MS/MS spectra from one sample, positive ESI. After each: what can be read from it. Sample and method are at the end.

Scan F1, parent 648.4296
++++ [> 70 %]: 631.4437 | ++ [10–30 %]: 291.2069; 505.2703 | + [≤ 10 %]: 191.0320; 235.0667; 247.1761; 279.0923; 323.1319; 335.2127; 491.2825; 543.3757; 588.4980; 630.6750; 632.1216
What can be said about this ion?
Ion formula C33H62NO11+; adduct and structure open. This scan alone may not settle the call. Some main peaks are unassigned, so the spectrum may be mixed. Eluted at 16.6 min.

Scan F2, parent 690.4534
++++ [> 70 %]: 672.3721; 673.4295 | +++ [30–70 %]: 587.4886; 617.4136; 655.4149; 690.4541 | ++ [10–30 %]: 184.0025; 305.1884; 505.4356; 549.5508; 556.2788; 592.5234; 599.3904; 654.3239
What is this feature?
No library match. No formula scored well. Neutral losses: NH3 to 673.4295, C3H9NO2 to 599.3904. Eluted at 17.0 min.

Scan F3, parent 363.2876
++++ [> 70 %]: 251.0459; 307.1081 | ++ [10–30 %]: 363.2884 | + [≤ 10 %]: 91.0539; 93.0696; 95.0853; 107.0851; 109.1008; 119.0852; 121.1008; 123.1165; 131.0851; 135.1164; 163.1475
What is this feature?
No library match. No formula scored well. Low-mass fragments fit 109.1008 C8H13+, 95.0853 C7H11+, 93.0696 C7H9+. Eluted at 17.0 min.

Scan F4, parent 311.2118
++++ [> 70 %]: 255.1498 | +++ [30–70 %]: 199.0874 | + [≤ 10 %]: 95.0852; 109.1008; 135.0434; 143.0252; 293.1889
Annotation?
C18H32O2P+; most likely C18H31O2P as [M+H]+. No structure assigned. (p = 0.79). Eluted at 17.2 min.
Ranked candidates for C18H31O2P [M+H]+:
CC(C)(C)c1cc(C(C)(C)C)c(OPO)c(C(C)(C)C)c1 (in silico) (0.15)
other (0.85)
Peak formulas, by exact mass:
m/z 255.1498 C14H24O2P+ (loss of C4H8)
m/z 199.0874 C10H16O2P+ (loss of C8H16)

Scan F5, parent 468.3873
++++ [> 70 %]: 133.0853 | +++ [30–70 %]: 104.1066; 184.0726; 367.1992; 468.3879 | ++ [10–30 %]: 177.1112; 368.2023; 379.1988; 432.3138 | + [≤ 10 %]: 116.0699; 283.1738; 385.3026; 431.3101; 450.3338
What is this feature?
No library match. No formula scored well. Low-mass fragments fit 133.0853 C6H13O3+, 104.1066 C5H14NO+. Commonly read as 133.0853 (polyethylene glycol unit), 104.1066 (choline), though other structures fit. Eluted at 17.4 min.

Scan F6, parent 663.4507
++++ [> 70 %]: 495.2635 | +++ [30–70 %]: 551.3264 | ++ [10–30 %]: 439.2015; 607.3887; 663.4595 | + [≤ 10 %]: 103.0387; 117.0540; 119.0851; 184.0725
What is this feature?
[M+H]+ of C42H63O4P; probably Tris(2,4-di-tert-butylphenyl)phosphate, CC(C)(C)c1ccc(OP(=O)(Oc2ccc(C(C)(C)C)cc2C(C)(C)C)Oc2ccc(C(C)(C)C)cc2C(C)(C)C)c(C(C)(C)C)c1 or a near isomer. Likely class: Organic phosphoric acids and derivatives. (p = 0.75). Eluted at 17.9 min.
Ranked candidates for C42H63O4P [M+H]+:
Tris(2,4-di-tert-butylphenyl)phosphate, CC(C)(C)c1ccc(OP(=O)(Oc2ccc(C(C)(C)C)cc2C(C)(C)C)Oc2ccc(C(C)(C)C)cc2C(C)(C)C)c(C(C)(C)C)c1 (0.40)
tris(3,5-ditert-butylphenyl) phosphate, CC(C)(C)c1cc(OP(=O)(Oc2cc(C(C)(C)C)cc(C(C)(C)C)c2)Oc2cc(C(C)(C)C)cc(C(C)(C)C)c2)cc(C(C)(C)C)c1 (0.04)
other (0.56)
Peak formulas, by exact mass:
m/z 607.3887 C38H56O4P+ (loss of C4H8)
m/z 551.3264 C34H48O4P+ (loss of C8H16)
m/z 495.2635 C30H40O4P+ (loss of C12H24)
m/z 439.2015 C26H32O4P+

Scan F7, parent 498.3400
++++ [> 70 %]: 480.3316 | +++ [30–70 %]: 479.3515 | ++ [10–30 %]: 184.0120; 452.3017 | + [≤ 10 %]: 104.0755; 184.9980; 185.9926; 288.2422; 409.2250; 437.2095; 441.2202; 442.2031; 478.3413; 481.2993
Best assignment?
Best ion formula, uncertain: C27H48NO7+. (p = 0.74). Eluted at 18.1 min.
Peak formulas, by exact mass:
m/z 480.3316 C27H46NO6+ (loss of H2O)

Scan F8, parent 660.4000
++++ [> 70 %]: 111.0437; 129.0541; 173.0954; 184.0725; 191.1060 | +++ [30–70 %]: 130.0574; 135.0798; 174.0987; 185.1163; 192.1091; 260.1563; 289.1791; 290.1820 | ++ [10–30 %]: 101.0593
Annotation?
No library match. No formula scored well. Low-mass fragments fit 135.0798 C9H11O+, 129.0541 C6H9O3+, 111.0437 C6H7O2+, 101.0593 C5H9O2+. Eluted at 18.7 min.

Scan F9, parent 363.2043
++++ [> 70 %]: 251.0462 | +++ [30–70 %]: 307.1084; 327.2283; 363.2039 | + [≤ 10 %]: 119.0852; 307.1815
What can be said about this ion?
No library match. No formula scored well. Neutral losses: HCl to 327.2283. Low-mass fragments fit 119.0852 C9H11+. Eluted at 20.6 min.

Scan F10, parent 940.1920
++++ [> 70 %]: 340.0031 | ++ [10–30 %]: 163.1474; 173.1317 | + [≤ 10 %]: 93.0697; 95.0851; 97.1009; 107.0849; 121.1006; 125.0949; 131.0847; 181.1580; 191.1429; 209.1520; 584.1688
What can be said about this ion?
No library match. No formula scored well. Low-mass fragments fit 173.1317 C13H17+, 163.1474 C12H19+. Eluted at 22.0 min.

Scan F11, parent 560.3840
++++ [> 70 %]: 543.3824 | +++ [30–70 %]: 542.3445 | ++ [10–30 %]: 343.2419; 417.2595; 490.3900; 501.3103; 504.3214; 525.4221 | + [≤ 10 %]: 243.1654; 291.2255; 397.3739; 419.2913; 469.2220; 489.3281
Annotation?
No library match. No formula scored well. Neutral losses: C4H8 to 504.3214, C3H9N to 501.3103. Eluted at 22.6 min.

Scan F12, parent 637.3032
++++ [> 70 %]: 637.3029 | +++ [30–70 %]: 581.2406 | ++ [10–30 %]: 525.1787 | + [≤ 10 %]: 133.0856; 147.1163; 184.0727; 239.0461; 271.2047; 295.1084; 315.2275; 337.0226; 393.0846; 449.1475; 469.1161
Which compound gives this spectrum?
Best ion formula, uncertain: C33H51O8P2+. (p = 0.61). Eluted at 22.9 min.
Ranked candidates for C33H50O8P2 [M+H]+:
CC(C)(C)c1ccc(OP2(=O)OCC3(CO2)COP(=O)(Oc2ccc(C(C)(C)C)cc2C(C)(C)C)OC3)c(C(C)(C)C)c1 (0.41)
other (0.59)
Peak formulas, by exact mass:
m/z 637.3029 C33H51O8P2+ precursor
m/z 581.2406 C29H43O8P2+ (loss of C4H8)
m/z 525.1787 C25H35O8P2+ (loss of C8H16)
m/z 469.1161 C21H27O8P2+ (loss of C12H24)
m/z 449.1475 C19H31O8P2+ (loss of C14H20)
m/z 393.0846 C15H23O8P2+
m/z 337.0226 C11H15O8P2+

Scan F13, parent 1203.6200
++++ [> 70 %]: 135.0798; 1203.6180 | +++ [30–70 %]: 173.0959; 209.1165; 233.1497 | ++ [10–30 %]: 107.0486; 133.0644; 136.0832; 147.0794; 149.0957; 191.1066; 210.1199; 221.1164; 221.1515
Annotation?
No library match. No formula scored well. Low-mass fragments fit 149.0957 C10H13O+, 135.0798 C9H11O+, 107.0486 C7H7O+. Eluted at 23.0 min.

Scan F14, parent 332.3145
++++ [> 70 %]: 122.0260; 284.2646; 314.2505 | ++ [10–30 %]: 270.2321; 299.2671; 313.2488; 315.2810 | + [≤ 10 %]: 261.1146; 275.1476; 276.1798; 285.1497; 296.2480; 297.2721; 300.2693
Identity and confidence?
Best ion formula, uncertain: C19H42NO3+. This scan alone may not settle the call. Some main peaks are unassigned, so the spectrum may be mixed. Eluted at 23.2 min.

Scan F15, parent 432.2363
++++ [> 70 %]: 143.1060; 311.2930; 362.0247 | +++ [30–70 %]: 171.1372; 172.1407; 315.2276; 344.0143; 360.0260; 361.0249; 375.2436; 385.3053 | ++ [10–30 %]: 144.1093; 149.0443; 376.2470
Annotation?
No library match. No formula scored well. Low-mass fragments fit 143.1060 C8H15O2+. Eluted at 23.6 min.

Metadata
Organism or sample type: Homo sapiens
Acquired on: LTQ Orbitrap Velos
Study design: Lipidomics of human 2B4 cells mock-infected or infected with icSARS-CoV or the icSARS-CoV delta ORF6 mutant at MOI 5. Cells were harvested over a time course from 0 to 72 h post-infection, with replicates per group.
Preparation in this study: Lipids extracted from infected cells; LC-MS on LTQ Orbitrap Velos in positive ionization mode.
Dose: MOI 5
Strain: 2B4
Material: cells
Treatment: mock infection
Time: 24 h post-infection
Method: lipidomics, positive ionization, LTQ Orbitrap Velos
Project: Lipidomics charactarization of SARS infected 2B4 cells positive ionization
Tags: proteomics
